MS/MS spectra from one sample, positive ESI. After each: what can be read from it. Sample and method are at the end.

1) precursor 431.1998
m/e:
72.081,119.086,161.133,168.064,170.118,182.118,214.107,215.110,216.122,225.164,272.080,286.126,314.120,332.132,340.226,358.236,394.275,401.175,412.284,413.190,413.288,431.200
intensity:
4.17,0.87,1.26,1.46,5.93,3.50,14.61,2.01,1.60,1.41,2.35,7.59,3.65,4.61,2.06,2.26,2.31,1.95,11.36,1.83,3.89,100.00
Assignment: Neutral losses: H2O to 413.190. Fragments with one fitting formula: 170.118 C9H16NO2+, 161.133 C12H17+, 119.086 C9H11+, 72.081 C4H10N+. Formula: undetermined. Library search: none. Eluted at 66 s.

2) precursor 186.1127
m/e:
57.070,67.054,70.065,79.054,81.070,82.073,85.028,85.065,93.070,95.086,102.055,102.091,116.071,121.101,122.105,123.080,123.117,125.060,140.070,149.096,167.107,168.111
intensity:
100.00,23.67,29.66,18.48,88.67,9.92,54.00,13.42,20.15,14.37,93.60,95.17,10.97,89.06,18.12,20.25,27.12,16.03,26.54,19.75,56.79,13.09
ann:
C4H9+,C5H7+,C4H8N+,C6H7+,C6H9+,-,C4H5O2+,C5H9O+,C7H9+ loss of C2H7NO3,C7H11+ loss of C2H5NO3,C4H8NO2+ loss of C5H8O,C5H12NO+ loss of C4H4O2,C5H10NO2+ loss of C4H6O,-,-,C8H11O+ loss of CH5NO2,-,C7H9O2+ loss of C2H7NO,C7H10NO2+ loss of C2H6O,-,-,-
Assignment: C9H16NO3+; most likely C9H15NO3 as [M+H]+. No structure assigned. Eluted at 67 s.
Possible structures for C9H15NO3 [M+H]+ (probability): CC(=O)CC(=O)NC(=O)CC(C)C (in silico), p=7%; 2-methyl-N-(3-oxobutanoyl)butanamide, CCC(C)C(=O)NC(=O)CC(C)=O, p=6%; N-(3-oxobutanoyl)pentanamide, CCCCC(=O)NC(=O)CC(C)=O, p=4%; other, p=83%

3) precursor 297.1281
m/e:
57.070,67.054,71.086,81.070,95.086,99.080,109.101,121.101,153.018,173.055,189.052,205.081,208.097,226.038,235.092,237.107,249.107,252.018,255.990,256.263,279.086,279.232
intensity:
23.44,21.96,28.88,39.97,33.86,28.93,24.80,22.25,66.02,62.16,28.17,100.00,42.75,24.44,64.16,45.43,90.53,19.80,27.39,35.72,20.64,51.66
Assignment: Neutral losses: C2H4O2 to 237.107. Fragments with one fitting formula: 121.101 C9H13+, 109.101 C8H13+, 99.080 C6H11O+, 95.086 C7H11+, 81.070 C6H9+, 71.086 C5H11+, 67.054 C5H7+, 57.070 C4H9+. Formula: undetermined. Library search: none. Eluted at 67 s.

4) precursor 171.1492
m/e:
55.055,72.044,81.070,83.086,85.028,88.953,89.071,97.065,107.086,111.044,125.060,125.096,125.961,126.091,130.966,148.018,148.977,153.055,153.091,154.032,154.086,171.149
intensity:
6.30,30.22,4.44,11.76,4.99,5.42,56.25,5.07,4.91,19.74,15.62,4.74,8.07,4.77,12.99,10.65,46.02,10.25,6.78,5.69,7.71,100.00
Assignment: Tentatively 3-Cyclohexyl-1,1-dimethylurea, CN(C)C(=O)NC1CCCCC1 or a related isomer (C9H18N2O, [M+H]+). Eluted at 68 s.

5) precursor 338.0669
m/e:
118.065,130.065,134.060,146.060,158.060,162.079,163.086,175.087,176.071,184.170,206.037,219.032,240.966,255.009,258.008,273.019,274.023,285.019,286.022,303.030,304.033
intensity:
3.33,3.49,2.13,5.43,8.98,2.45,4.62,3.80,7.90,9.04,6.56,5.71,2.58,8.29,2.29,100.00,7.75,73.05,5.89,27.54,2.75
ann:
-,-,-,C9H8NO+,C10H8NO+,-,C9H11N2O+,-,C10H10NO2+,-,C11H9ClNO+,C11H8ClN2O+,-,C11H9Cl2N2O+ loss of CH9NO3,-,C11H11Cl2N2O2+ loss of CH7NO2,-,C12H11Cl2N2O2+ loss of 2 H2O + NH3,-,C12H13Cl2N2O3+ loss of H2O + NH3,-
Assignment: C12H18Cl2N3O4+; most likely C12H14Cl2N2O4 as [M+NH4]+. No structure assigned. Eluted at 69 s.
Possible structures for C12H14Cl2N2O4 [M+NH4]+ (probability): NC(=O)c1ccc(C(O)C(CO)NC(=O)C(Cl)Cl)cc1, p=18%; O=CNc1ccc(C(O)C(CO)NC(=O)C(Cl)Cl)cc1 (in silico), p=12%; other, p=70%

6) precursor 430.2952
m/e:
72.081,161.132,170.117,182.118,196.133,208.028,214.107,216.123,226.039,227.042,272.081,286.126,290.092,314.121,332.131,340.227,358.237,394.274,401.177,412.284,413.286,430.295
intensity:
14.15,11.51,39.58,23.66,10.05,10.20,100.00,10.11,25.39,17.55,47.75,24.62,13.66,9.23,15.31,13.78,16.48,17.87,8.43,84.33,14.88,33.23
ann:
C4H10N+,C12H17+,C9H16NO2+,C10H16NO2+,C11H18NO2+,-,C10H16NO4+,C10H18NO4+,-,-,-,-,-,-,-,C22H30NO2+ loss of C4H10O2,C22H32NO3+ loss of C4H8O,C26H36NO2+ loss of 2 H2O,-,C26H38NO3+ loss of H2O,-,precursor
Assignment: Tentatively CCC(C)c1c(O)c(C(=O)C2C3C(C)CC(C)CC3C=CC2C2(C)OC2C)c(O)n1C or a related isomer (C26H39NO4, [M+H]+). Eluted at 69 s.
Possible structures for C26H39NO4 [M+H]+ (probability): CCC(C)c1c(O)c(C(=O)C2C3C(C)CC(C)CC3C=CC2C2(C)OC2C)c(O)n1C, p=35%; C=C(C(C)O)C1C=CC2CC(C)CC(C)C2C1C(O)=C1C(=O)C(C(C)CC)N(C)C1=O, p=8%; CC1=CC2CC(C)CC(C)C2C(C(=O)C2=C(O)C(C(C)C)N(C)C2=O)C1C1(C)OC1C, p=4%; other, p=53%

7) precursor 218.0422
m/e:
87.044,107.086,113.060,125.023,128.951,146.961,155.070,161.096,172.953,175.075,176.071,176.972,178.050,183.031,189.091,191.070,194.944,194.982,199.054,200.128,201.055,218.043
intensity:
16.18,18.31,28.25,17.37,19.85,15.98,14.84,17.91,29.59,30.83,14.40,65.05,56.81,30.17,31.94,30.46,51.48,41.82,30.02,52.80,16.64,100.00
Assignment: C9H9NNaO4+; most likely C9H9NO4 as [M+Na]+. No structure assigned. Eluted at 70 s.

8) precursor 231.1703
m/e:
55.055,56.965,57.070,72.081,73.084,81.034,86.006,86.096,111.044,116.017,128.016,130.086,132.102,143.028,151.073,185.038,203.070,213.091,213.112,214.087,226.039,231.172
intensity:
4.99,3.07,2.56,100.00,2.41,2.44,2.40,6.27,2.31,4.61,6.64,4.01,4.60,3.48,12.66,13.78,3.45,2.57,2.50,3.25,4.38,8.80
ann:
C4H7+,-,-,C4H10N+,-,-,-,C5H12N+,-,-,-,C6H12NO2+,C6H14NO2+ loss of C5H9NO,-,-,-,-,-,-,-,-,precursor
Assignment: Tentatively H-Ile-Val-OH, CCC(C)C(N)C(=O)NC(C(=O)O)C(C)C or a related isomer (C11H22N2O3, [M+H]+). Eluted at 71 s.

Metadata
Organism: Alternaria
Mass spectrometer: Q Exactive
Preparation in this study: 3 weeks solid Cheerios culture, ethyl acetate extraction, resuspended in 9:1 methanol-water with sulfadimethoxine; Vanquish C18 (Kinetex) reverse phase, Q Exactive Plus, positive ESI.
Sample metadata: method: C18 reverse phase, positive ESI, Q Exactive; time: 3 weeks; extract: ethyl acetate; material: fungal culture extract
Project: Chemical and Genetic Fungal Diversity
Accession: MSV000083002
